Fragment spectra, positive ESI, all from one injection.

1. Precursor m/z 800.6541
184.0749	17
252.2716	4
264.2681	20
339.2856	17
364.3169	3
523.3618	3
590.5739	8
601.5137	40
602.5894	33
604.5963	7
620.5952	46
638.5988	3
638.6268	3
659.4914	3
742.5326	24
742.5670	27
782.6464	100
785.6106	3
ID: Ion C46H90NO9+, likely [M+H]+ of C46H89NO9; structure open. Likely class: Fatty Acyls. A better scan would help confirm this. Confidence 0.92. RT = 6.6 min.
Peak assignments: 782.6464 C46H88NO8+ (loss of H2O); 620.5952 C40H78NO3+ (loss of C6H12O6); 602.5894 C40H76NO2+ (loss of C6H14O7); 264.2681 C18H34N+; 184.0749 C12H10NO+

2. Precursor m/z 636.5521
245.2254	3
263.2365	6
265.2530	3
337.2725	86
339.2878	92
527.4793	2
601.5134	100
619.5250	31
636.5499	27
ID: Composition C39H74NO5+; not identified further. Likely class: Glycerolipids. Confidence 1.00. RT = 7.7 min.
Peak assignments: 636.5499 C39H74NO5+ (precursor); 339.2878 C21H39O3+; 337.2725 C21H37O3+; 263.2365 C18H31O+

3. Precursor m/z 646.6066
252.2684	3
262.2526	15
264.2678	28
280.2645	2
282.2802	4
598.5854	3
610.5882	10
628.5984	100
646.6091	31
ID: Ion formula probably C42H80NO3+. A better scan would help confirm this. RT = 7.6 min

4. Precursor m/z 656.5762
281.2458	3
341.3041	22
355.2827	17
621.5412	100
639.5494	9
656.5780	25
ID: Losses from the precursor: H2O + NH3 to 621.5412. RT = 7.2 min

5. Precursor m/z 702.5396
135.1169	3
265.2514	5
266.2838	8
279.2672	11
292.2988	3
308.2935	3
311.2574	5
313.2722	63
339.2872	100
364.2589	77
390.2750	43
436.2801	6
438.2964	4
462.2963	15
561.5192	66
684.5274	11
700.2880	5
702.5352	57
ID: Tentative formulas, best first: C41H72N3O6+ 0.17. RT = 7.2 min

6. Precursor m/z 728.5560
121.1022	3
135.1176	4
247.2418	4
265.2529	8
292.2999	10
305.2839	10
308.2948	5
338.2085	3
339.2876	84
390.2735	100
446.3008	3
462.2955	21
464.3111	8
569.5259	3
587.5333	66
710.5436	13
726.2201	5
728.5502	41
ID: Composition C41H79NO7P+; not identified further. Likely class: Glycerophospholipids. Confidence 1.00. RT = 7.3 min.
Peak assignments: 464.3111 C23H47NO6P+; 462.2955 C23H45NO6P+; 339.2876 C21H39O3+; 308.2948 C20H38NO+; 305.2839 C21H37O+; 292.2999 C20H38N+; 265.2529 C18H33O+; 247.2418 C18H31+

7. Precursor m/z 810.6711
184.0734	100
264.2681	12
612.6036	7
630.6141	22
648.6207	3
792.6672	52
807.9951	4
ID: Losses from the precursor: H2O to 792.6672, C6H12O6 to 630.6141. RT = 6.8 min

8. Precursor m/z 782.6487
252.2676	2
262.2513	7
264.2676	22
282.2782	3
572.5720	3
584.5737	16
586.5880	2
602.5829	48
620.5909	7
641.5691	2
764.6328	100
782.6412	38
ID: Composition C46H88NO8+; not identified further. RT = 7.5 min

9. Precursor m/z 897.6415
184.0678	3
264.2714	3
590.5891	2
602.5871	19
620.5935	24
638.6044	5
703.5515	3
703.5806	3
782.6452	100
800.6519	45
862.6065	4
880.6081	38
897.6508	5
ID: Composition C46H93N2O12S+; not identified further. RT = 6.7 min

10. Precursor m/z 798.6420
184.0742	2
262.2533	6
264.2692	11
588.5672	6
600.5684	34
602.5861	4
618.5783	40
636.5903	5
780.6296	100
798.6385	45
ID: Composition C46H88NO9+; not identified further. RT = 7.3 min

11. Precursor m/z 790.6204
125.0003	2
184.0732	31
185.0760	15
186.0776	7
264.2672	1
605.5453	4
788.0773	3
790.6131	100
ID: A weak lead: PC 36:1, C44H86NO8P, [M+H]+. What was isolated is the M+2 isotope of that ion. Confidence 0.64. RT = 7.5 min

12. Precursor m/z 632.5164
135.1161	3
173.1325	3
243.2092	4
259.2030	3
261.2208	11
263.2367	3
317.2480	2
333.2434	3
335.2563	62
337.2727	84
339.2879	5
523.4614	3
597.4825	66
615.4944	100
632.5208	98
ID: Composition C39H70NO5+; not identified further. RT = 7.0 min

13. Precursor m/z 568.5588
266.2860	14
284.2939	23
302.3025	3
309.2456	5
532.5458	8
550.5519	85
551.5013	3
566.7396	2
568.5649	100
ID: Probably Cer 36:0;O2, C36H73NO3, as [M+H]+. RT = 7.7 min

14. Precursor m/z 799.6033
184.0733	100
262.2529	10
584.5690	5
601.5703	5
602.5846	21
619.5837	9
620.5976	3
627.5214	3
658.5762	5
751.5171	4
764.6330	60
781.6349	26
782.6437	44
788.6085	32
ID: Ion formula probably C43H89KN2O6P+. Another ion of the same compound would help confirm this. RT = 7.6 min

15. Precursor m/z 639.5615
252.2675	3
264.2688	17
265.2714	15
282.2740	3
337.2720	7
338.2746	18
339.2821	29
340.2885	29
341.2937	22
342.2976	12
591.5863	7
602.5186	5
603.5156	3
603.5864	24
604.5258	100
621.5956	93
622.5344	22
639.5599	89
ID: Losses from the precursor: H2O + NH3 to 604.5258, HCl to 603.5864. RT = 7.8 min

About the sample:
Species: Mus musculus
Run details: time: 36 weeks of age; strain: BKS (C57BLKS/J); method: QTOF positive mode; genotype: db/+ heterozygote; treatment: high-fat diet (54% kcal lard); material: sciatic nerve
Project: Metabolomics Workbench ST000780 - GNPS - High fat diet and sciatic nerves functions
Repository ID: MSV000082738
